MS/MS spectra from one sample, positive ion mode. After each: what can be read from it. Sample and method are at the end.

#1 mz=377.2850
69.069 8
81.068 9
107.088 5
121.100 8
155.089 7
157.097 8
157.107 9
159.116 7
169.103 8
181.100 10
183.118 32 C14H15+
185.130 7
191.180 7 C14H23+
195.115 5
197.134 16 C15H17+
199.153 7
211.145 7
213.164 14 C16H21+
224.152 8
225.165 10
227.163 6
227.178 8
237.157 9
250.170 5
251.180 98 C19H23+
252.185 38
253.192 39
269.225 9
279.209 11
283.247 16
293.228 100 C22H29+ (loss of C5H8O)
294.232 17
295.240 9
297.257 11 C22H33+ (loss of C5H4O)
307.243 23 C23H31+ (loss of C4H6O)
335.277 10
Assignment: C27H37O+; most likely C27H40O3 as [M+H-2H2O]+. No structure assigned. A better scan would help confirm this. RT = 7.7 min.
Chance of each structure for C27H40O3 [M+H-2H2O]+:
- Calcipotriol, C=C1C(=CC=C2CCCC3(C)C2CCC3C(C)C=CC(O)C2CC2)CC(O)CC1O (0.40)
- CC(C=CC(O)C1CC1)C1CCC2C1(C)CCCC21C2CC3=C(CC(O)CC3O)C21 (0.05)
- not listed (0.55)

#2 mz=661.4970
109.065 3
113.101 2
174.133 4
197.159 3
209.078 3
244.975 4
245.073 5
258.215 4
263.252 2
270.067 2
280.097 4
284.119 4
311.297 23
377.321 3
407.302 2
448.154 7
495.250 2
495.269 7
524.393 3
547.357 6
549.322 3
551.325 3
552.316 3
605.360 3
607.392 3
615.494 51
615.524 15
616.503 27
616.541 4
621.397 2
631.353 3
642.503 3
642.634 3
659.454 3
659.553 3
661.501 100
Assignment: Neutral losses: CH2O2 to 615.494. By mass alone: 109.065 C7H9O+. RT = 7.7 min

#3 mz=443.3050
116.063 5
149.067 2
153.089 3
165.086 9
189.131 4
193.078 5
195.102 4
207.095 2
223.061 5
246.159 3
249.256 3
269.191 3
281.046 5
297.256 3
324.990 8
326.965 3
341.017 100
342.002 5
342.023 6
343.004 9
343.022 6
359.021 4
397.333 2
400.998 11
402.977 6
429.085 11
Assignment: Reads as siloxane background ion. RT = 7.6 min

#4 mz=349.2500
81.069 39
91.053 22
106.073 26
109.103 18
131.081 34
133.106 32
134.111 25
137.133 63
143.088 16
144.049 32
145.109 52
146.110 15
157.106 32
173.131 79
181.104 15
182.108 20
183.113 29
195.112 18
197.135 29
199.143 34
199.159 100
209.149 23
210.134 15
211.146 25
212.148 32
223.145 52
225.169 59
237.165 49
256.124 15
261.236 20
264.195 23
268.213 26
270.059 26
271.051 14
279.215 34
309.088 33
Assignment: By mass alone: 145.109 C5H13N4O+, 137.133 C10H17+, 131.081 C5H11N2O2+. RT = 7.8 min

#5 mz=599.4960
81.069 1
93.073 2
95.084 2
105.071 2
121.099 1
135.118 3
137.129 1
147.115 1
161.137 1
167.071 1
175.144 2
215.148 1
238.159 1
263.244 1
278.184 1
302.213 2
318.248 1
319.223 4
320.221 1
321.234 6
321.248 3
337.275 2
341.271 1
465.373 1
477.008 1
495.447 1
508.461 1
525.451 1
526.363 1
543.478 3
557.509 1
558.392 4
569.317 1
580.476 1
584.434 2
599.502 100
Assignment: By mass alone: 135.118 C10H15+, 105.071 C8H9+. RT = 7.7 min

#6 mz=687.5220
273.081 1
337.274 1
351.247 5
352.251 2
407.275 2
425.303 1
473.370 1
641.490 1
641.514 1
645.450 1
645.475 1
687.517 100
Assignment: Neutral losses: C3H6 to 645.475, CH2O2 to 641.514. RT = 7.7 min

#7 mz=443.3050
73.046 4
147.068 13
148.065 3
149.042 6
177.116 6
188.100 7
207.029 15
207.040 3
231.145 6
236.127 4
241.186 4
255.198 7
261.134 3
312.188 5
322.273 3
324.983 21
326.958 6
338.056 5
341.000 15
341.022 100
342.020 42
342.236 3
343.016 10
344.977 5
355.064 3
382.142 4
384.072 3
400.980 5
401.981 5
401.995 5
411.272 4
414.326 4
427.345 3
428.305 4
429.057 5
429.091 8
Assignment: Reads as siloxane background ion. RT = 7.7 min

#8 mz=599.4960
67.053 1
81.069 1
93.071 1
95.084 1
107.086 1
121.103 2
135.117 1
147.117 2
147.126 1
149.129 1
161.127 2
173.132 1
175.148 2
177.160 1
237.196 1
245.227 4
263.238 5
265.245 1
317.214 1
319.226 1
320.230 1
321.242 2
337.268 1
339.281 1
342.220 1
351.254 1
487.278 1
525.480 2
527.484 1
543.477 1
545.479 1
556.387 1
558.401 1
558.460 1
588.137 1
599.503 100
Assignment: By mass alone: 173.132 C13H17+, 147.117 C11H15+, 135.117 C10H15+, 107.086 C8H11+. RT = 7.6 min

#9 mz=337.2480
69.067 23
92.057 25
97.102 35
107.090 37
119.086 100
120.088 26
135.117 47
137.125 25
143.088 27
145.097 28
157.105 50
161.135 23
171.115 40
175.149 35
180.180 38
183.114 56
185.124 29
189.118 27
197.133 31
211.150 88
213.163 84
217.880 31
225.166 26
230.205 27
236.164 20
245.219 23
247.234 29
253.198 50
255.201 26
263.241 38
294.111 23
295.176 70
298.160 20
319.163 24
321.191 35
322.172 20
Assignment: By mass alone: 135.117 C10H15+, 119.086 C9H11+. RT = 7.7 min

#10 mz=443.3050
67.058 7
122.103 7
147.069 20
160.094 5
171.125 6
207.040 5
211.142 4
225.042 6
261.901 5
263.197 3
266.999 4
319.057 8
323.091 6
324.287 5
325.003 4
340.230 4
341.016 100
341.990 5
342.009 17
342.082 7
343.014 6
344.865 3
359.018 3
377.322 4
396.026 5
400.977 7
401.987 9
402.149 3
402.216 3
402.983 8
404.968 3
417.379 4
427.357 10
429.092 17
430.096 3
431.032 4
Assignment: Reads as siloxane background ion. A better scan would help confirm this. RT = 7.7 min

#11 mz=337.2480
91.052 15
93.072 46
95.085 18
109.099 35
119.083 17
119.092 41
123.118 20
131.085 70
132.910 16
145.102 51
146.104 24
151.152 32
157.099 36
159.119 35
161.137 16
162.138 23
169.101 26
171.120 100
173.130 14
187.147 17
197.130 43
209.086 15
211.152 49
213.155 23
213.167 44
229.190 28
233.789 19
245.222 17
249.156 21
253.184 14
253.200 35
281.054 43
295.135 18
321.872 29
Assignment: By mass alone: 145.102 C11H13+, 131.085 C10H11+. RT = 7.7 min

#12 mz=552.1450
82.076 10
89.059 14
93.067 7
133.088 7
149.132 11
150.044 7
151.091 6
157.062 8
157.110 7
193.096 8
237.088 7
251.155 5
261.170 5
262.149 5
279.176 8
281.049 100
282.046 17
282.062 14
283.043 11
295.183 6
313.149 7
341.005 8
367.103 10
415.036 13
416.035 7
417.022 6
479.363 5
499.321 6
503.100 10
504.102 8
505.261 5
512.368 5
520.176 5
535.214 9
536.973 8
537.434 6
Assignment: Reads as siloxane background ion. A better scan would help confirm this. RT = 7.6 min

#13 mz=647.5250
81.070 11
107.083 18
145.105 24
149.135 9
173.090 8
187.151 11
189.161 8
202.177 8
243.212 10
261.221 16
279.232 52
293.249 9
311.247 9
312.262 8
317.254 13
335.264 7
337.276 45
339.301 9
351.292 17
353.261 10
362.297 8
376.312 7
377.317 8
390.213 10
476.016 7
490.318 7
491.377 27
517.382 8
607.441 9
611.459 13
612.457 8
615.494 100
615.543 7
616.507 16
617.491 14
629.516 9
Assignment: Best ion formula, uncertain: C40H71O6+. RT = 7.6 min

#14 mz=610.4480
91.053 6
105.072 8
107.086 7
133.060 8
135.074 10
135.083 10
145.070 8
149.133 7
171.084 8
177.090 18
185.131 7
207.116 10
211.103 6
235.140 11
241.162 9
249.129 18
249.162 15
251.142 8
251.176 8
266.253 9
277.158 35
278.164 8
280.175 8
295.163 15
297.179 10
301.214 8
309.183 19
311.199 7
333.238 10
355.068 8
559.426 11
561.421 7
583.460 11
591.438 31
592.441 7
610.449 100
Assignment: By mass alone: 149.133 C11H17+, 107.086 C8H11+. RT = 7.7 min

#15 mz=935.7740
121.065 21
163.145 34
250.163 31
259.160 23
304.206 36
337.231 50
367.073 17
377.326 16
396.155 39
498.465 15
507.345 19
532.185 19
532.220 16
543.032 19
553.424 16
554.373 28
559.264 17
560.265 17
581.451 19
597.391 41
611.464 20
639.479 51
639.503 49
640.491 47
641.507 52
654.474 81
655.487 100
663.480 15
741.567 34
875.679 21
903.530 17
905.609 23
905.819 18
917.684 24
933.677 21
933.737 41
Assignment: By mass alone: 163.145 C7H19N2O2+, 121.065 C8H9O+. RT = 7.7 min

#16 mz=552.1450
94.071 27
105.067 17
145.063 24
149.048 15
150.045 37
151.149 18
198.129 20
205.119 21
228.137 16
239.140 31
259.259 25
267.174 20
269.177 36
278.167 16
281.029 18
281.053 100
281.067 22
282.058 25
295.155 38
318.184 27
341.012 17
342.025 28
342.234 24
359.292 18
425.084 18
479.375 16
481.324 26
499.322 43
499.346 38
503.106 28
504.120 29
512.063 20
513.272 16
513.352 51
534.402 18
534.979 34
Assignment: Reads as siloxane background ion. A better scan would help confirm this. RT = 7.6 min

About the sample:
Mass spectrometer: Xevo TQ MS
Run type: pooled QC
Study: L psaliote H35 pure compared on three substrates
Tags: Hyperparasite fungi
